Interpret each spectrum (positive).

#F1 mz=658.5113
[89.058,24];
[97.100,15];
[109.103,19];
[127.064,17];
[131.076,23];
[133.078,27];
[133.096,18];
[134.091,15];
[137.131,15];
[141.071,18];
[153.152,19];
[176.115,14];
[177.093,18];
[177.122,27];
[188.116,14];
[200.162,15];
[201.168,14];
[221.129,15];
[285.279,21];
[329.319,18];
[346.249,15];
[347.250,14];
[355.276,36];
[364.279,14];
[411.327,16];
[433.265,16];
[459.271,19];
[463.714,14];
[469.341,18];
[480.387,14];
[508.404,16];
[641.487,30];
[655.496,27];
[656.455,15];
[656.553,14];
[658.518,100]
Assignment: Best ion formula, uncertain: C33H72NO11+. A better scan would help confirm this. Observed at 6.9 min.

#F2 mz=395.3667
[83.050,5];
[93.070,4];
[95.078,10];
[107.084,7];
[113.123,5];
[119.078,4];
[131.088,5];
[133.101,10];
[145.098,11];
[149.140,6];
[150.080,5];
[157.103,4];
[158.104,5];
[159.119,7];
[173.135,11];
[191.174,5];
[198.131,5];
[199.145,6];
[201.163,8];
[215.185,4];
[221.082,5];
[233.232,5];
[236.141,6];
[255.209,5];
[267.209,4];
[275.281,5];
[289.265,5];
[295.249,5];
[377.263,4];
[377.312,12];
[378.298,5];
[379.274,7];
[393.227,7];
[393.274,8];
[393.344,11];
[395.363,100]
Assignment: Best ion formula, uncertain: C29H47+. A better scan would help confirm this. Observed at 7.1 min.

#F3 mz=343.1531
[90.055,5];
[105.021,4];
[105.038,12];
[119.087,8];
[133.059,9];
[133.100,6] [C10H13+];
[149.131,6] [C11H17+];
[163.030,12];
[163.075,100] [C10H11O2+];
[163.142,6];
[164.080,12];
[271.236,5];
[283.248,7];
[283.267,9];
[291.189,9];
[341.276,5]
Assignment: [M+H]+ of C20H22O5; best candidate, uncertain: Di(propylene glycol) dibenzoate, CC(COCC(C)OC(=O)c1ccccc1)OC(=O)c1ccccc1. A better scan would help confirm this. (p = 0.56). Observed at 6.9 min.
Ranked candidates for C20H22O5 [M+H]+: 0.56 Di(propylene glycol) dibenzoate, CC(COCC(C)OC(=O)c1ccccc1)OC(=O)c1ccccc1 | 0.03 2-(2-benzoyloxypropoxy)propyl benzoate, CC(COC(=O)c1ccccc1)OCC(C)OC(=O)c1ccccc1 | 0.41 other

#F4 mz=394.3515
[89.064,5];
[107.074,7];
[125.137,4];
[133.066,10];
[151.097,8] [C6H15O4+];
[178.118,5];
[183.213,6];
[195.090,9];
[195.123,46] [C8H19O5+];
[196.114,6];
[225.133,6];
[333.281,5];
[376.250,4];
[377.256,11];
[377.326,100] [C21H45O5+ (loss of NH3)];
[378.281,6];
[378.329,38]
Assignment: Likely formula C21H44O5 ([M+NH4]+, ion C21H48NO5+). Class: Organooxygen compounds. A better scan would help confirm this. (p = 0.90). Observed at 6.9 min.
Ranked candidates for C21H44O5 [M+NH4]+: 0.19 2-[2-[2-(2-tridecoxyethoxy)ethoxy]ethoxy]ethanol, CCCCCCCCCCCCCOCCOCCOCCOCCO | 0.08 2-[2-[2-[2-(11-methyldodecoxy)ethoxy]ethoxy]ethoxy]ethanol, CC(C)CCCCCCCCCCOCCOCCOCCOCCO | 0.03 CCCCCCCCCC(C)CCOCCOCCOCCOCCO (in silico) | 0.70 other

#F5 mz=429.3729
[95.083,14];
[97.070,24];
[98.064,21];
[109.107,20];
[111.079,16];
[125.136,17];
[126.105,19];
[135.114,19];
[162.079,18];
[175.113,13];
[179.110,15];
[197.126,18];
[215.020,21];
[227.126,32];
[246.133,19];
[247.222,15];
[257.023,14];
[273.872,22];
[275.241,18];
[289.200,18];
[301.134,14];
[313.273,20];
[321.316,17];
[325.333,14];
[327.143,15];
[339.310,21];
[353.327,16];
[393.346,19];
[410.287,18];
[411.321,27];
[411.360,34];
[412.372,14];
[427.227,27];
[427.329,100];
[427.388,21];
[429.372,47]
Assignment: Best ion formula, uncertain: C29H49O2+. A better scan would help confirm this. Some main peaks are unassigned, so the spectrum may be mixed. Observed at 7.2 min.

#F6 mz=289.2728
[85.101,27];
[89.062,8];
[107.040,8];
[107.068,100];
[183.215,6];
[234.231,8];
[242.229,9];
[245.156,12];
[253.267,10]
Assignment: The ion is C17H37O3+. A better scan would help confirm this. Some main peaks are unassigned, so the spectrum may be mixed. Observed at 6.9 min.

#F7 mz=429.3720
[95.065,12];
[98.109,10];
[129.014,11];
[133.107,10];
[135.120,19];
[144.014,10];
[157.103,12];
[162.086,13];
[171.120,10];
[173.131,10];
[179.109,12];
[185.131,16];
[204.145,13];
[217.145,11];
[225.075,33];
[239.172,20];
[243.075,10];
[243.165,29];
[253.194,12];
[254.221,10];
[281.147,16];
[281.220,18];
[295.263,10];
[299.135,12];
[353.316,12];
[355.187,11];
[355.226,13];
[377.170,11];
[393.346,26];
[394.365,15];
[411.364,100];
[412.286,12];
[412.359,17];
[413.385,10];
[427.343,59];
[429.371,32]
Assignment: Best ion formula, uncertain: C29H49O2+. Some main peaks are unassigned, so the spectrum may be mixed. Observed at 7.2 min.

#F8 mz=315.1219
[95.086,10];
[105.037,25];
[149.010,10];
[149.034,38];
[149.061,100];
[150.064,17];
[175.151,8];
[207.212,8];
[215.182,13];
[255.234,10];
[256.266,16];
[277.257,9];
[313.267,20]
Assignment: Likely Diethylene glycol dibenzoate, O=C(OCCOCCOC(=O)c1ccccc1)c1ccccc1 (C18H18O5, [M+H]+). Some main peaks are unassigned, so the spectrum may be mixed. Observed at 7.1 min.

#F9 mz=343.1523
[105.035,25];
[163.074,100] [C10H11O2+];
[164.078,6];
[193.087,7] [C11H13O3+];
[305.117,5];
[307.241,6];
[323.297,5];
[325.272,4]
Assignment: [M+H]+ of C20H22O5; best candidate, uncertain: Di(propylene glycol) dibenzoate, CC(COCC(C)OC(=O)c1ccccc1)OC(=O)c1ccccc1. A better scan would help confirm this. (p = 0.56). Observed at 7.0 min.
Ranked candidates for C20H22O5 [M+H]+: 0.56 Di(propylene glycol) dibenzoate, CC(COCC(C)OC(=O)c1ccccc1)OC(=O)c1ccccc1 | 0.07 2-(2-benzoyloxypropoxy)propyl benzoate, CC(COC(=O)c1ccccc1)OCC(C)OC(=O)c1ccccc1 | 0.06 3-(3-benzoyloxypropoxy)propyl benzoate, O=C(OCCCOCCCOC(=O)c1ccccc1)c1ccccc1 | 0.31 other

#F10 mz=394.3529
[85.090,8];
[89.053,6];
[107.071,5] [C4H11O3+];
[114.078,7];
[133.084,15];
[135.102,11] [C6H15O3+];
[147.116,7] [C11H15+];
[151.096,10] [C6H15O4+];
[151.135,7];
[152.107,9] [C9H14NO+];
[159.061,8];
[166.131,9];
[173.142,7];
[195.091,8];
[195.121,68] [C8H19O5+];
[195.889,4];
[196.132,9];
[200.148,5];
[211.065,10];
[232.182,6];
[233.245,5];
[235.182,5];
[241.189,8];
[247.084,9];
[267.162,5];
[285.023,5];
[313.179,5];
[327.183,6];
[333.313,19];
[334.307,16];
[341.217,10];
[355.220,6];
[377.271,11];
[377.323,100] [C21H45O5+ (loss of NH3)];
[378.326,21];
[392.351,6]
Assignment: Likely formula C21H44O5 ([M+NH4]+, ion C21H48NO5+). Class: Organooxygen compounds. A better scan would help confirm this. (p = 0.92). Observed at 6.9 min.
Ranked candidates for C21H44O5 [M+NH4]+: 0.21 2-[2-[2-(2-tridecoxyethoxy)ethoxy]ethoxy]ethanol, CCCCCCCCCCCCCOCCOCCOCCOCCO | 0.09 2-[2-[2-[2-(11-methyldodecoxy)ethoxy]ethoxy]ethoxy]ethanol, CC(C)CCCCCCCCCCOCCOCCOCCOCCO | 0.03 CCCCCCCCCC(C)CCOCCOCCOCCOCCO (in silico) | 0.67 other

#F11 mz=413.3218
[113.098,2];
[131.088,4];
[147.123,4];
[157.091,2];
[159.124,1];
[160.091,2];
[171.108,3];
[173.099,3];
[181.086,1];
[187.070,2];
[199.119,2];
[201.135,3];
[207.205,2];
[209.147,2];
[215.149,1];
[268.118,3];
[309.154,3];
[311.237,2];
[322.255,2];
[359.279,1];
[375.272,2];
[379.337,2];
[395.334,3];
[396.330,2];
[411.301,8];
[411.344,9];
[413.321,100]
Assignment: Precursor loses H2S to 379.337. By mass alone: 147.123 C5H15N4O+. Observed at 7.1 min.

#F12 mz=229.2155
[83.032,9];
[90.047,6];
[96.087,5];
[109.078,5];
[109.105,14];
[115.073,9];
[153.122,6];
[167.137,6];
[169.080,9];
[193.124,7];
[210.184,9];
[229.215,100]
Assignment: The ion is C14H29O2+. A better scan would help confirm this. Observed at 7.0 min.

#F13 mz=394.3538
[103.039,10] [C4H7O3+];
[113.118,10];
[125.129,7];
[131.088,13];
[133.088,8];
[139.141,11];
[151.100,14];
[177.114,15];
[183.208,8];
[195.076,10];
[195.122,75] [C8H19O5+];
[196.096,12];
[205.000,10];
[252.153,6];
[281.257,6];
[293.260,5];
[296.156,6];
[296.293,10] [C19H38NO+ (loss of C2H10O4)];
[317.255,13];
[333.161,4];
[333.264,11];
[333.298,10] [C19H41O4+ (loss of C2H7NO)];
[334.300,7];
[355.207,11];
[371.269,7];
[372.215,5];
[374.216,5];
[377.324,100] [C21H45O5+ (loss of NH3)];
[377.369,13];
[378.291,8];
[378.333,49];
[379.349,8];
[390.732,4];
[392.343,12];
[394.352,6] [precursor]
Assignment: Likely formula C21H44O5 ([M+NH4]+, ion C21H48NO5+). Class: Organooxygen compounds. A better scan would help confirm this. (p = 0.91). Observed at 6.9 min.
Ranked candidates for C21H44O5 [M+NH4]+: 0.21 2-[2-[2-(2-tridecoxyethoxy)ethoxy]ethoxy]ethanol, CCCCCCCCCCCCCOCCOCCOCCOCCO | 0.09 2-[2-[2-[2-(11-methyldodecoxy)ethoxy]ethoxy]ethoxy]ethanol, CC(C)CCCCCCCCCCOCCOCCOCCOCCO | 0.03 CCCCCCCCCC(C)CCOCCOCCOCCOCCO (in silico) | 0.67 other

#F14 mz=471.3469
[117.054,10] [C5H9O3+];
[123.126,10];
[132.102,9];
[161.103,10];
[189.126,7] [C13H17O+];
[189.164,10] [C14H21+];
[197.144,8];
[213.098,7];
[226.173,7];
[245.088,7];
[259.184,10];
[260.214,7];
[271.241,8] [C20H31+];
[314.263,7];
[315.290,8] [C19H39O3+];
[330.738,10];
[341.270,8] [C20H37O4+];
[355.281,8] [C21H39O4+];
[366.287,7];
[382.297,8];
[383.290,7];
[384.332,9];
[408.334,13];
[425.351,10];
[426.348,8];
[435.331,9] [C30H43O2+ (loss of 2 H2O)];
[436.326,8];
[451.312,13];
[451.337,13];
[453.334,90] [C30H45O3+ (loss of H2O)];
[454.347,17];
[454.401,8];
[468.344,7];
[469.297,20];
[469.328,14];
[471.345,100] [precursor]
Assignment: Best ion formula, uncertain: C30H47O4+. (p = 0.87). Observed at 7.1 min.
Ranked candidates for C30H46O4 [M+H]+: 0.13 Ganoderone c, CC(CCC1OC1(C)CO)C1CCC2(C)C3=C(CCC12C)C1(C)CCC(=O)C(C)(C)C1CC3=O | 0.87 other

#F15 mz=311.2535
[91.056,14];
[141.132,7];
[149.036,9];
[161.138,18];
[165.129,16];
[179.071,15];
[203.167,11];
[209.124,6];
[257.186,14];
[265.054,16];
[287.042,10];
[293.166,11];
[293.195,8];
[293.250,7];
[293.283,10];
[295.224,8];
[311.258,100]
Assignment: Best ion formula, uncertain: C19H35O3+. A better scan would help confirm this. Observed at 6.9 min.

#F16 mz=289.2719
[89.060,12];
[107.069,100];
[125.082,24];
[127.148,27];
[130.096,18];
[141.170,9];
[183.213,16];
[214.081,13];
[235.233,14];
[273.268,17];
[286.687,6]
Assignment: By mass alone: 130.096 C5H12N3O+, 127.148 C9H19+, 107.069 C4H11O3+, 89.060 C4H9O2+. Ranked ion formulas (unconfirmed): C17H37O3+ (score 0.30, explains 46%). Observed at 7.0 min.

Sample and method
Species: Homo sapiens
MS platform: maXis
Sample: extract: 80% methanol; method: reverse phase C18, positive ESI, maXis II; treatment: decomposition of donor body outdoors; material: skin swab; clinical group: deceased
Dataset: Postmortem interval prediction using metabolomics - Skin samples during decomposition
MassIVE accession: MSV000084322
